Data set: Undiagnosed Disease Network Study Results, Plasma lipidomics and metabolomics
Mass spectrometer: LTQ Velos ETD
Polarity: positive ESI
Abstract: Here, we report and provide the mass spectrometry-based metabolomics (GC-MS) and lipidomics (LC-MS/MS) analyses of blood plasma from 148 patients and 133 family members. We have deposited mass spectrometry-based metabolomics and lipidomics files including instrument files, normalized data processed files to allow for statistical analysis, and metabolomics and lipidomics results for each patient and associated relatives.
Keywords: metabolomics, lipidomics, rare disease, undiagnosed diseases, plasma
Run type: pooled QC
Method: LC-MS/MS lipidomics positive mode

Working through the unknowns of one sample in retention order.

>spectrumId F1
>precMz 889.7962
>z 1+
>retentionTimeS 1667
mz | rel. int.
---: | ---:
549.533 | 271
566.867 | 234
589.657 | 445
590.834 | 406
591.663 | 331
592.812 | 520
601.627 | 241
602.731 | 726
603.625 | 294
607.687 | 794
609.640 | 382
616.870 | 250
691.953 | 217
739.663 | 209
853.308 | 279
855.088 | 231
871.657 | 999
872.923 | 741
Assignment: Ion formula C55H105N2O6+; adduct and structure open. Another ion of the same compound would help confirm this.

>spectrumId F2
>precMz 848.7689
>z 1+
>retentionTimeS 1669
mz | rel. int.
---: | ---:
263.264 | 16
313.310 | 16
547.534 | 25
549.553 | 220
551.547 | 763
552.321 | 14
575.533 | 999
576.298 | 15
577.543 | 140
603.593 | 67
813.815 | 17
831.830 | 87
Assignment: Ion formula C53H102NO6+; adduct and structure open. This scan alone may not settle the call.

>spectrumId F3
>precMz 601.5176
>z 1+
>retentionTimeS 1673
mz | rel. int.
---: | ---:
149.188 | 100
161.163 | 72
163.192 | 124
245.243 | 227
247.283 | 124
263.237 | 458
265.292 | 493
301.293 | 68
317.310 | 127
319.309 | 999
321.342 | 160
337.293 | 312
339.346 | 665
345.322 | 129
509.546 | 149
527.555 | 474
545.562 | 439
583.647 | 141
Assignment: Ion formula probably C39H69O4+. This scan alone may not settle the call.
